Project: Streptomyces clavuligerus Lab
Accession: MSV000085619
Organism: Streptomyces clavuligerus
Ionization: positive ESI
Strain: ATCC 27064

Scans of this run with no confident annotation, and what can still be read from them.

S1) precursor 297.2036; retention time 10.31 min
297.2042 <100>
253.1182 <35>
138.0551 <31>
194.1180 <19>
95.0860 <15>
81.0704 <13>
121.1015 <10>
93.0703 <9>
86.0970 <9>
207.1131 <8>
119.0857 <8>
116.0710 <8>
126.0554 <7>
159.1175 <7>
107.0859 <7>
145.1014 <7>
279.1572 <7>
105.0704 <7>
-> By mass alone: 95.0860 C7H11+, 93.0703 C7H9+, 86.0970 C5H12N+, 81.0704 C6H9+. Commonly read as 86.0970 (leucine or isoleucine immonium), though other structures fit. Formula: undetermined. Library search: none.

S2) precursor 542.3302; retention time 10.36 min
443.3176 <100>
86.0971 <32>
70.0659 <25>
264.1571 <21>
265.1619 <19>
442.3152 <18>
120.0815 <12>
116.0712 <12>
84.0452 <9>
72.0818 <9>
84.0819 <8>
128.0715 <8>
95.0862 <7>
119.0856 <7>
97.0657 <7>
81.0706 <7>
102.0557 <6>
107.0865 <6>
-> By mass alone: 120.0815 C8H10N+, 119.0856 C9H11+, 116.0712 C5H10NO2+, 102.0557 C4H8NO2+, 95.0862 C7H11+, 86.0971 C5H12N+. Commonly read as 86.0971 (leucine or isoleucine immonium), though other structures fit. Formula candidates: C32H48NO4S+ (57% of fragment height). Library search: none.

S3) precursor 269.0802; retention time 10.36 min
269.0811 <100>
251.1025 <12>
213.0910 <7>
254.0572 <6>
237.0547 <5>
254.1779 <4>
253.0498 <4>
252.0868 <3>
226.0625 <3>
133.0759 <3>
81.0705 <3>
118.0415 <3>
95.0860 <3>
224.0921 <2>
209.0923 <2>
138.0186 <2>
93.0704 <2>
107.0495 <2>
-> Probably not a sample metabolite as such: calcium adduct ion, CaC10H17N2O4+. Confidence 0.55.

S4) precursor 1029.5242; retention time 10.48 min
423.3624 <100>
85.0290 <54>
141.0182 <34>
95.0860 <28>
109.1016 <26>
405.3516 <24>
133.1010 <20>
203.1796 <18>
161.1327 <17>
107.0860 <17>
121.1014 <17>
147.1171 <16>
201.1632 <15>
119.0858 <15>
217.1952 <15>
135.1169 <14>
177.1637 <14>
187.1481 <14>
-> Likely Pisumsaponin I, CC1OC(OC2C(OC3C(OC4CCC5(C)C(CCC6(C)C5CC=C5C7CC(C)(C)CC(OC(=O)CC(=O)O)C7(C)CCC56C)C4(C)CO)OC(C(=O)O)C(O)C3O)OC(CO)C(O)C2O)C(O)C(O)C1O or a close isomer (C51H80O21, [M+H]+). Confidence 0.75.
Chance of each structure for C51H80O21 [M+H]+: Pisumsaponin I, CC1OC(OC2C(OC3C(OC4CCC5(C)C(CCC6(C)C5CC=C5C7CC(C)(C)CC(OC(=O)CC(=O)O)C7(C)CCC56C)C4(C)CO)OC(C(=O)O)C(O)C3O)OC(CO)C(O)C2O)C(O)C(O)C1O: 0.10; something else: 0.90

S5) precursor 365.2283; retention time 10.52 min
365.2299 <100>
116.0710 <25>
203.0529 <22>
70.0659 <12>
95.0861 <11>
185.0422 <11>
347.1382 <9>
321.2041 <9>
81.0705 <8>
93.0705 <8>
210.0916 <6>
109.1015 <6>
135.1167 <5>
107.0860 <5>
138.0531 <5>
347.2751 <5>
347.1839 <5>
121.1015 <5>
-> By mass alone: 135.1167 C10H15+, 121.1015 C9H13+, 116.0710 C5H10NO2+, 109.1015 C8H13+, 107.0860 C8H11+, 95.0861 C7H11+, 93.0705 C7H9+, 81.0705 C6H9+. Formula: undetermined. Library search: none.

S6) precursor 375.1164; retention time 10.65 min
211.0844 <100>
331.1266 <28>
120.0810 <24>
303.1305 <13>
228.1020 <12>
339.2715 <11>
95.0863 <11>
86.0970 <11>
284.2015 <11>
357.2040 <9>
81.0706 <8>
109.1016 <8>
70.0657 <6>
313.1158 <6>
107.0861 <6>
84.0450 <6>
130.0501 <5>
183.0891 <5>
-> Neutral losses: CO2 to 331.1266. [M+Na]+ of C16H20N2O7, probably Cc1cc2nc(C(=O)O)c(=O)n(CC(O)C(O)C(O)CO)c2cc1C. This ion alone may not settle the call. Confidence 0.70.

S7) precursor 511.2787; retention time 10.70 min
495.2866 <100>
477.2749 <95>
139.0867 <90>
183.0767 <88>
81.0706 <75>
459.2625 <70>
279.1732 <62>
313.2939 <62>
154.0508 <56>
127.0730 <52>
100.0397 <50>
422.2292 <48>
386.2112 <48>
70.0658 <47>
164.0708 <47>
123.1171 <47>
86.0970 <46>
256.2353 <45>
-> Ion C29H39N2O6+, likely [M+H]+ of C29H38N2O6; structure open. This scan alone may not settle the call. Confidence 0.76.

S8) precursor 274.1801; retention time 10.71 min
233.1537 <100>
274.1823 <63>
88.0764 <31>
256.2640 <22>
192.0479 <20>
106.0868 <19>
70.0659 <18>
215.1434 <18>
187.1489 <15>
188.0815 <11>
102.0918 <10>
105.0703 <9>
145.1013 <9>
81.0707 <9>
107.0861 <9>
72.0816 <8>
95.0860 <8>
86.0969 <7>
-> Tentative composition C17H24NO2+. Confidence 0.63.

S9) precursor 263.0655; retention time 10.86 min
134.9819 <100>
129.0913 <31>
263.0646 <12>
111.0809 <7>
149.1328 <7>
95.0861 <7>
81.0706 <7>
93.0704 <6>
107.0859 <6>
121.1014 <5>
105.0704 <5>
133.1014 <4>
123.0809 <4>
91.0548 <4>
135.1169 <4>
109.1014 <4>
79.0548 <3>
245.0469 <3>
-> By mass alone: 111.0809 C7H11O+, 93.0704 C7H9+. Formula candidates: C8H17NaO6P+ (66% of fragment height). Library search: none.

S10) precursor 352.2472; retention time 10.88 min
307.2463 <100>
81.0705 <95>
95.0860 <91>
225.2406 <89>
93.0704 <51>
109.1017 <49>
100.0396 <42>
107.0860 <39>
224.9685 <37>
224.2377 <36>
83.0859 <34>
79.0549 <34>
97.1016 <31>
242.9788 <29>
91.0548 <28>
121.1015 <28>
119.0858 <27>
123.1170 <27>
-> By mass alone: 109.1017 C8H13+, 107.0860 C8H11+, 100.0396 C4H6NO2+, 95.0860 C7H11+, 93.0704 C7H9+, 83.0859 C6H11+, 81.0705 C6H9+, 79.0549 C6H7+. Formula: undetermined. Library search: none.

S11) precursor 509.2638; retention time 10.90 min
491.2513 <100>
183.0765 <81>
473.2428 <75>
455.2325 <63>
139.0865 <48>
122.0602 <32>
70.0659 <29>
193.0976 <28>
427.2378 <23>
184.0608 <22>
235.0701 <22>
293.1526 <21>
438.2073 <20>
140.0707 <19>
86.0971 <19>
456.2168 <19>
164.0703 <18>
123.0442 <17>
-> Neutral losses: 2 H2O to 473.2428, 3 H2O to 455.2325. Ion C29H37N2O6+, likely [M+H]+ of C29H36N2O6; structure open. Class: Prenol lipids. Confidence 0.94.

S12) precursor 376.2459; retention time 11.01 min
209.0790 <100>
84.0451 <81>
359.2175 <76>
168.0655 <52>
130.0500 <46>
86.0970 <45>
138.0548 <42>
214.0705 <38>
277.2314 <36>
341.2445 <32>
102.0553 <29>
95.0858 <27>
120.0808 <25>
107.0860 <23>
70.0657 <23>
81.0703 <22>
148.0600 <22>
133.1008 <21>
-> By mass alone: 168.0655 C8H10NO3+, 138.0548 C7H8NO2+, 130.0500 C5H8NO3+, 120.0808 C8H10N+, 102.0553 C4H8NO2+, 95.0858 C7H11+, 86.0970 C5H12N+, 84.0451 C4H6NO+. Commonly read as 120.0808 (phenylalanine immonium), 86.0970 (leucine or isoleucine immonium), 84.0451 (glutamate or glutamine fragment), though other structures fit. Formula: undetermined. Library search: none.

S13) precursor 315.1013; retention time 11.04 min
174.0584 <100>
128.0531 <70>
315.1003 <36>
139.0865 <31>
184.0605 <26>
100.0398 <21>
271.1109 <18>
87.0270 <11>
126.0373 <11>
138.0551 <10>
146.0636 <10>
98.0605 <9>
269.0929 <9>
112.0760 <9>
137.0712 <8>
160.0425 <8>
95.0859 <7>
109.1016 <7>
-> Neutral losses: CO2 to 271.1109. Tentative composition C13H19N2O5S+. Confidence 0.77.

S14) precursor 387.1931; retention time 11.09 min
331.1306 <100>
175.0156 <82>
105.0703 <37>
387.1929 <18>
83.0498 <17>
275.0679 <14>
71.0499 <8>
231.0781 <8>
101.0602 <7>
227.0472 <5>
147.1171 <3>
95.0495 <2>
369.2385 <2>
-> Neutral losses: C4H8 to 331.1306. By mass alone: 105.0703 C8H9+, 101.0602 C5H9O2+, 83.0498 C5H7O+. Formula candidates: C19H32O6P+ (90% of fragment height). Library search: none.

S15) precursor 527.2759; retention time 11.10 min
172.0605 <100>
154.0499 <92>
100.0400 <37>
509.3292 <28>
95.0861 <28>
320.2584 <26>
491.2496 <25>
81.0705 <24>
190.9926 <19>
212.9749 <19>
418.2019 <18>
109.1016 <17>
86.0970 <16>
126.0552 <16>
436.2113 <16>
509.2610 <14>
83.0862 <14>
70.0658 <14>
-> Tentative composition C29H39N2O7+. Confidence 0.59.
Chance of each structure for C29H38N2O7 [M+H]+: 10-epi-hydroxymaltophilin, CCC1CC2CC3C4CC=CC(=O)NCCC(O)C5NC(=O)C(=C(O)C=CC4CC(=O)C3C2(O)C1C)C5=O: 0.21; something else: 0.79

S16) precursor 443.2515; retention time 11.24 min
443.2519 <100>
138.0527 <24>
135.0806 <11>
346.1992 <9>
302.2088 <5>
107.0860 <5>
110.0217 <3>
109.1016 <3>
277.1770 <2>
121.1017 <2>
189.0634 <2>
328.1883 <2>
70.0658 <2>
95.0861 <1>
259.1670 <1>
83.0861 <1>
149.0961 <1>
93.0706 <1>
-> By mass alone: 149.0961 C10H13O+, 135.0806 C9H11O+, 121.1017 C9H13+, 109.1016 C8H13+, 107.0860 C8H11+, 95.0861 C7H11+, 93.0706 C7H9+, 83.0861 C6H11+. Formula: undetermined. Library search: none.

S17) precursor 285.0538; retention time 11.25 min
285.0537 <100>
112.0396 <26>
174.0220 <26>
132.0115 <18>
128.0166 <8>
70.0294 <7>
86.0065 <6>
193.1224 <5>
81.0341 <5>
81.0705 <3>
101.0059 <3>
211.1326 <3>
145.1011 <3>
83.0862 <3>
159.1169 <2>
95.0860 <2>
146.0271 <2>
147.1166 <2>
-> By mass alone: 145.1011 C11H13+, 112.0396 C5H6NO2+, 95.0860 C7H11+, 83.0862 C6H11+, 81.0705 C6H9+, 81.0341 C5H5O+. Formula candidates: C11H13N2O5S+ (76% of fragment height). If right, neutral C11H12N2O5S, [M+H]+. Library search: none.

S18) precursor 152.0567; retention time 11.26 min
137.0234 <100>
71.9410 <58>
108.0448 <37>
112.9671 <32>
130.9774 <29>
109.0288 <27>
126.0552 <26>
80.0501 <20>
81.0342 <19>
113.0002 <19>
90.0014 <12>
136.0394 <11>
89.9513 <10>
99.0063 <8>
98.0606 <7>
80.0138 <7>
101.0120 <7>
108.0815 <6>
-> Tentative composition C5H6N5O+. This spectrum alone may not be enough to confirm it. Much of the strong signal is not assigned to this ion.

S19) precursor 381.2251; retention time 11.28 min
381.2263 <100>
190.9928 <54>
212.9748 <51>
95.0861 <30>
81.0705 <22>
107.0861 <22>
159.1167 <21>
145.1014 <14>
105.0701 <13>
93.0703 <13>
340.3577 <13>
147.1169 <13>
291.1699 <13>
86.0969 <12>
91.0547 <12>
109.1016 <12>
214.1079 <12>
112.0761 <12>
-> By mass alone: 159.1167 C12H15+, 147.1169 C11H15+, 145.1014 C11H13+, 107.0861 C8H11+, 105.0701 C8H9+, 95.0861 C7H11+, 93.0703 C7H9+, 81.0705 C6H9+. Formula: undetermined. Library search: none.

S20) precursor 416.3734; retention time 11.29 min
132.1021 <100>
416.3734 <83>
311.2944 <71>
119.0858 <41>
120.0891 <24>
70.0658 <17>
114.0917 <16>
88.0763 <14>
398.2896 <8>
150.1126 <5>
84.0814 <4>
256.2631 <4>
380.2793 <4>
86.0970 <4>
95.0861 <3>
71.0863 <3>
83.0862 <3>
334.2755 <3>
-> [M+H]+ of C24H49NO4; a weak lead is CCCCCCCCCCCCCCCCCC(=O)OCCN(CCO)CCO or something close to it. Class: Fatty Acyls. Confidence 0.60.
Chance of each structure for C24H49NO4 [M+H]+: CCCCCCCCCCCCCCCCCC(=O)OCCN(CCO)CCO: 0.60; something else: 0.40

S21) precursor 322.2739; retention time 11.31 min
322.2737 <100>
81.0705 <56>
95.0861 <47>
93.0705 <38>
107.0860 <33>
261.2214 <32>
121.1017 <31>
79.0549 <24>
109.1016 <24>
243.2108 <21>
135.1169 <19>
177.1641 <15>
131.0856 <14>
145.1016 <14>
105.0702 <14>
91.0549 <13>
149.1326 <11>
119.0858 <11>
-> A weak lead: NAE 18:3, C20H35NO2, [M+H]+. Confidence 0.57.

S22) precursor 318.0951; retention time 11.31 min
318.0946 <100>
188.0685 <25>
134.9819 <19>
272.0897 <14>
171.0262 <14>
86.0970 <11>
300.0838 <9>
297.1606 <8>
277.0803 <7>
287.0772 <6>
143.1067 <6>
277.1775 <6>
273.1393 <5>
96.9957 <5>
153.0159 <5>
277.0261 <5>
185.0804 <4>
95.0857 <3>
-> Neutral losses: CH2O2 to 272.0897. Ion C14H17NNaO6+, likely [M+Na]+ of C14H17NO6; structure open. This scan alone may not settle the call. Confidence 0.72.
Chance of each structure for C14H17NO6 [M+Na]+: CC(C)OC(=O)c1cc(C(=O)OC(C)C)cc([N+](=O)[O-])c1: 0.11; O=C(O)CCC(C(=O)O)N1C(=O)C2C3CCC(C3)C2C1=O: 0.04; something else: 0.85

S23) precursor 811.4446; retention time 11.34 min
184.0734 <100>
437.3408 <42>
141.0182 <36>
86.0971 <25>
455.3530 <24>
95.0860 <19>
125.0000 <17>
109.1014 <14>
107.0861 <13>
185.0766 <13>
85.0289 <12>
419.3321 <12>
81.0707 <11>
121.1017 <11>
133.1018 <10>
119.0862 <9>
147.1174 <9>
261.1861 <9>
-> By mass alone: 133.1018 C10H13+, 121.1017 C9H13+, 119.0862 C9H11+, 109.1014 C8H13+, 107.0861 C8H11+, 95.0860 C7H11+, 86.0971 C5H12N+, 85.0289 C4H5O2+. Formula: undetermined. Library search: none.

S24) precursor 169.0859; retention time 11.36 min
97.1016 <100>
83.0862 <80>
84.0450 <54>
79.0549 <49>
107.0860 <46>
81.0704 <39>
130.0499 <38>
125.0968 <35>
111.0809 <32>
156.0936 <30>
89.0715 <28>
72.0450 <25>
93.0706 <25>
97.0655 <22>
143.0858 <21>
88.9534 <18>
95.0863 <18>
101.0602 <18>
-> Neutral losses: CO2 to 125.0968, C2H2O3 to 95.0863, C3H2O3 to 83.0862. By mass alone: 125.0968 C8H13O+, 111.0809 C7H11O+, 107.0860 C8H11+, 97.1016 C7H13+, 89.0715 C3H9N2O+, 83.0862 C6H11+, 81.0704 C6H9+, 79.0549 C6H7+. Formula: undetermined. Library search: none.

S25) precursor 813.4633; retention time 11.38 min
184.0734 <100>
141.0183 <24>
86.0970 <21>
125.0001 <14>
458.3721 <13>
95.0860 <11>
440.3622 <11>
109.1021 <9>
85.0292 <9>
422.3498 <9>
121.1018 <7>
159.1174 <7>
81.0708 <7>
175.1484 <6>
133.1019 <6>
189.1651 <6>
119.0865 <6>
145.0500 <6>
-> By mass alone: 159.1174 C12H15+, 145.0500 C6H9O4+, 141.0183 C6H5O4+, 133.1019 C10H13+, 121.1018 C9H13+, 95.0860 C7H11+, 86.0970 C5H12N+. Formula: undetermined. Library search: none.
